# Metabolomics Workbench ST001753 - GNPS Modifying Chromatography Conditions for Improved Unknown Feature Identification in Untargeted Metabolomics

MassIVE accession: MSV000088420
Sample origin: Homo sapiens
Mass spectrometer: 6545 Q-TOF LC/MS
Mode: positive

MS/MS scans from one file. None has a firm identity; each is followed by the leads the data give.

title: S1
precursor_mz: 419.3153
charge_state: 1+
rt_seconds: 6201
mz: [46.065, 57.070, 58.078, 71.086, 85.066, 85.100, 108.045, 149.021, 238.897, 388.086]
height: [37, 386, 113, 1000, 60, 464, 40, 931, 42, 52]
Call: Tentative composition C26H43O4+. The call may need more than this one scan.
Annotated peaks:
  85.100 C6H13+
  85.066 C5H9O+
  71.086 C5H11+
  57.070 C4H9+

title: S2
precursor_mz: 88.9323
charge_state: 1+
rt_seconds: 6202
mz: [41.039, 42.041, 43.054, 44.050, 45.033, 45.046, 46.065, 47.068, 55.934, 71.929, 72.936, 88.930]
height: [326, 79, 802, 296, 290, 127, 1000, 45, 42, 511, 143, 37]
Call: Likely iron adduct ion: FeHO2+.

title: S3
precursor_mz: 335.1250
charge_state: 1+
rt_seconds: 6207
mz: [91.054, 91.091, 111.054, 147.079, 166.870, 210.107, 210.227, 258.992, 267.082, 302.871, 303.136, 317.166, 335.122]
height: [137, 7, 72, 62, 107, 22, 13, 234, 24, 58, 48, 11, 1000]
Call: By mass alone: 111.054 C5H7N2O+, 91.054 C7H7+. Possible markers: 91.054 (benzyl or tropylium).

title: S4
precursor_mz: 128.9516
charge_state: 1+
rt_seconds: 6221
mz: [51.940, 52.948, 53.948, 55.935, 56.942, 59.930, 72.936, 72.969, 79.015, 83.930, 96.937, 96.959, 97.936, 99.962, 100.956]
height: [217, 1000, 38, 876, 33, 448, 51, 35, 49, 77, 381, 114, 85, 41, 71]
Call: Reads as inorganic or metal-containing ion.

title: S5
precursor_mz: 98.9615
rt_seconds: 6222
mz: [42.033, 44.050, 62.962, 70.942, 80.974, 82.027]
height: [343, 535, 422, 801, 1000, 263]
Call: Reads as inorganic or metal-containing ion.

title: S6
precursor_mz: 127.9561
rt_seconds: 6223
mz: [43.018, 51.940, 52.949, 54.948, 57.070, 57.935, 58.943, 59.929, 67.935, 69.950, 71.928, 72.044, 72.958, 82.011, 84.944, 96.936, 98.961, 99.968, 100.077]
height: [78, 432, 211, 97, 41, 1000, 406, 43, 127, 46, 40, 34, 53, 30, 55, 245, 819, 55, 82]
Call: Reads as inorganic or metal-containing ion.

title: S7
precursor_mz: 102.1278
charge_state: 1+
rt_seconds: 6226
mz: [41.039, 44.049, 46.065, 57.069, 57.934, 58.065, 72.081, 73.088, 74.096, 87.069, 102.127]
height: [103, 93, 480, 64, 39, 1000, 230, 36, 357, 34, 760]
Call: Likely Triethylamine, CCN(CC)CC (C6H15N, [M+H]+). Class: Organonitrogen compounds.
Structure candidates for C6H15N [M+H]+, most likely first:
  80% Triethylamine, CCN(CC)CC
  20% none of these
Annotated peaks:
  102.127 C6H16N+ precursor
  74.096 C4H12N+ (C2H4 lost)
  72.081 C4H10N+ (C2H6 lost)
  58.065 C3H8N+ (C3H8 lost)
  57.069 C4H9+ (C2H7N lost)
  46.065 C2H8N+ (C4H8 lost)
  44.049 C2H6N+ (C4H10 lost)
  41.039 C3H5+ (C3H11N lost)

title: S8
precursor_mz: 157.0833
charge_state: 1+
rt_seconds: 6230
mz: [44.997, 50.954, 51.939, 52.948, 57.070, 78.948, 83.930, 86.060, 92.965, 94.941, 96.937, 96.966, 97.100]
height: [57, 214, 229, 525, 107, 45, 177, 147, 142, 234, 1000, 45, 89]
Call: Reads as inorganic or metal-containing ion.

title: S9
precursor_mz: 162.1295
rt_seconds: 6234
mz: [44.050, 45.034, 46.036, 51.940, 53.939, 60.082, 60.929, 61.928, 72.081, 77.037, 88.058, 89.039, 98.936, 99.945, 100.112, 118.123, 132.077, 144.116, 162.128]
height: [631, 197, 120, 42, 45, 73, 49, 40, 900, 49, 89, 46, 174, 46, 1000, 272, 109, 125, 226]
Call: By mass alone: 100.112 C6H14N+, 72.081 C4H10N+, 44.050 C2H6N+.

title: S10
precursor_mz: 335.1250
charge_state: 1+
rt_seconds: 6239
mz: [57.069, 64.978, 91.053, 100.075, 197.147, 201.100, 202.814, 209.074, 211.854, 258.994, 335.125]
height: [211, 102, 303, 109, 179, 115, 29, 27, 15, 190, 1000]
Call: [M+Na]+ of C19H20O4; a weak lead is Benzyl butyl phthalate, CCCCOC(=O)c1ccccc1C(=O)OCc1ccccc1 or something close to it.

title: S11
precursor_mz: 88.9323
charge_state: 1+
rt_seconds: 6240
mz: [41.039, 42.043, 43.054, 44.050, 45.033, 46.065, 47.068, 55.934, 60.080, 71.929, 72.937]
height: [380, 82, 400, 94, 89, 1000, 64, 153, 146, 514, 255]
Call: Likely iron adduct ion: FeHO2+.

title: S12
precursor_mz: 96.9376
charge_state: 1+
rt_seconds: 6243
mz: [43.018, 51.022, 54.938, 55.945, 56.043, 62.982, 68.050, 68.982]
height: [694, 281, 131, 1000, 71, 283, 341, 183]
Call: No confident match or formula.

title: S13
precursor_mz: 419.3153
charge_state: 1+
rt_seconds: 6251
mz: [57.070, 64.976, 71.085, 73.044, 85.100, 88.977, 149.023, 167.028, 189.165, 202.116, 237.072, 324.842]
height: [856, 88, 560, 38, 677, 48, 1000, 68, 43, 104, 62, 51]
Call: Candidate ion formulas, none certain: C26H43O4+, score 0.81. If right, neutral C26H42O4, [M+H]+. Under C26H43O4+: fragment formulas: 149.023 C8H5O3+, 85.100 C6H13+, 71.085 C5H11+, 57.070 C4H9+. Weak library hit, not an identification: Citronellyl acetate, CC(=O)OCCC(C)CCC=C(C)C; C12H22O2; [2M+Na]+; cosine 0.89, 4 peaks.

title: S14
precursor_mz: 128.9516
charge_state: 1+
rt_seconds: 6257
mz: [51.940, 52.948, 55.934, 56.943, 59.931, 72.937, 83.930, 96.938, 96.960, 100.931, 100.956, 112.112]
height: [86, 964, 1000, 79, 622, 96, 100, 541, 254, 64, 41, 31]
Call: Reads as inorganic or metal-containing ion.

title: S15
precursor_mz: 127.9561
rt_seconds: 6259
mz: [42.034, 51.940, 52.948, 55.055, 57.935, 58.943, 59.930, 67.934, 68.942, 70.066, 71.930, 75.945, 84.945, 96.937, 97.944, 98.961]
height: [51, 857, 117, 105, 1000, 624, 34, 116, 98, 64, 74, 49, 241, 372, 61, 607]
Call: Reads as inorganic or metal-containing ion.

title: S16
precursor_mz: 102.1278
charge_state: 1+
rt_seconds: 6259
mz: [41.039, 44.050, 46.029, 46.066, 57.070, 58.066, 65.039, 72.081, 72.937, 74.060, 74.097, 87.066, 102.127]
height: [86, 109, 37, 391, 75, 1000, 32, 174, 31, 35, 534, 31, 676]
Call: Likely Triethylamine, CCN(CC)CC (C6H15N, [M+H]+).
Structure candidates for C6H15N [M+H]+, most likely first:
  80% Triethylamine, CCN(CC)CC
  20% none of these
Annotated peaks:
  102.127 C6H16N+ precursor
  74.097 C4H12N+ (C2H4 lost)
  72.081 C4H10N+ (C2H6 lost)
  58.066 C3H8N+ (C3H8 lost)
  57.070 C4H9+ (C2H7N lost)
  46.066 C2H8N+ (C4H8 lost)
  44.050 C2H6N+ (C4H10 lost)
  41.039 C3H5+ (C3H11N lost)
